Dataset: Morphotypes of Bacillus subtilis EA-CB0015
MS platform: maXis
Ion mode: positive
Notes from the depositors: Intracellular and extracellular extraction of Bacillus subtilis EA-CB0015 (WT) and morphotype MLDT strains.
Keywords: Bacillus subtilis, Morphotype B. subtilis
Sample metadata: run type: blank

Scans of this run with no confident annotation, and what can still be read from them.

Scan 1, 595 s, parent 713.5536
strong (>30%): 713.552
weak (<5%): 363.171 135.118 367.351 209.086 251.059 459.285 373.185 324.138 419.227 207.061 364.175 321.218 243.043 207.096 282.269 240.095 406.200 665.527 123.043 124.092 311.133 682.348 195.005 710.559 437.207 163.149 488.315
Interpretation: By mass alone: 163.149 C12H19+, 135.118 C10H15+.

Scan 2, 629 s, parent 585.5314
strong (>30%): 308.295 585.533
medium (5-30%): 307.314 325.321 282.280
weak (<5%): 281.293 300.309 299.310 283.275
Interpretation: Ranked ion formulas (unconfirmed): C38H69N2O2+ 0.30.

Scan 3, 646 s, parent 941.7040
strong (>30%): 941.706 [C55H98NaO10+ precursor]
medium (5-30%): 335.218 [C18H32NaO4+] 629.472 [C37H66NaO6+] 337.308 305.247 685.458
weak (<5%): 630.480 306.250 338.318 939.708 686.472 336.222 687.479 135.117 [C10H15+] 337.221 631.455 133.087 165.129 [C11H17O+] 247.147 309.284 877.610 171.131 226.946 939.623 629.381 216.919 301.296 375.247
Interpretation: C55H98NaO10+; most likely C55H98O10 as [M+Na]+. No structure assigned. Class: Glycerolipids. This scan alone may not settle the call. (p = 0.83)

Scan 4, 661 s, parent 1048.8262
strong (>30%): 309.278 [C20H37O2+]
medium (5-30%): 310.280
weak (<5%): 311.287 1048.832 [C58H114NO14+ precursor] 353.302
Interpretation: Tentative composition C58H114NO14+. (p = 0.67).
Ranked candidates for C58H110O14 [M+NH4]+: CCCCCCCCC=CCCCCCCCC(=O)OCCOCCOCCOCCOCCOCCOCCOCCOCCOCCOCCOC(=O)CCCCCCCC=CCCCCCCCC (in silico) (20%); other (80%)

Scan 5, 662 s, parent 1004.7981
strong (>30%): 309.278 [C20H37O2+]
medium (5-30%): 310.282 1004.801 [C56H110NO13+ precursor]
weak (<5%): 311.285 353.305
Interpretation: C56H110NO13+; most likely C56H106O13 as [M+NH4]+. No structure assigned. (p = 0.76).
Ranked candidates for C56H106O13 [M+NH4]+: CCCCCCCCC=CCCCCCCCC(=O)OCCOCCOCCOCCOCCOCCOCCOCCOCCOCCOC(=O)CCCCCCCC=CCCCCCCCC (in silico) (14%); other (86%)

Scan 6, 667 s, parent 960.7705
strong (>30%): 309.278 [C20H37O2+]
medium (5-30%): 310.281 960.771 [C54H106NO12+ precursor]
weak (<5%): 311.285 353.305
Interpretation: [M+NH4]+ of C54H102O12; probably CCCCCCCCC=CCCCCCCCC(=O)OCCOCCOCCOCCOCCOCCOCCOCCOCCOC(=O)CCCCCCCC=CCCCCCCCC or a near isomer. (p = 0.75)

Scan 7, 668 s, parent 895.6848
strong (>30%): 895.685 [C50H96NaO11+ precursor]
weak (<5%): 283.262 [C18H35O2+] 310.277 284.265 309.275 [C18H38NaO2+]
Interpretation: Tentative composition C50H96NaO11+. Another ion of the same compound would help confirm this. (p = 0.69)

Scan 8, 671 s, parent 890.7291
strong (>30%): 283.263 [C18H35O2+] 309.278 [C20H37O2+]
medium (5-30%): 310.281 284.266 890.731 [C50H100NO11+ precursor]
weak (<5%): 285.271 311.286 353.301
Interpretation: C50H100NO11+; most likely C50H96O11 as [M+NH4]+. No structure assigned. (p = 0.71).
Ranked candidates for C50H96O11 [M+NH4]+: CCCCCCCCC=CCCCCCCCC(=O)OCCOCCOCCOCCOCCOCCOCCOCCOC(=O)CCCCCCCCCCCCCCC (in silico) (20%); other (80%)

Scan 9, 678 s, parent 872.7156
strong (>30%): 309.278 [C20H37O2+]
medium (5-30%): 310.281
weak (<5%): 311.285 872.720 [C50H98NO10+ precursor]
Interpretation: [M+NH4]+ of C50H94O10; probably CCCCCCCCC=CCCCCCCCC(=O)OCCOCCOCCOCCOCCOCCOCCOC(=O)CCCCCCCC=CCCCCCCCC or a near isomer. (p = 0.78).
Ranked candidates for C50H94O10 [M+NH4]+: CCCCCCCCC=CCCCCCCCC(=O)OCCOCCOCCOCCOCCOCCOCCOC(=O)CCCCCCCC=CCCCCCCCC (78%); other (22%)
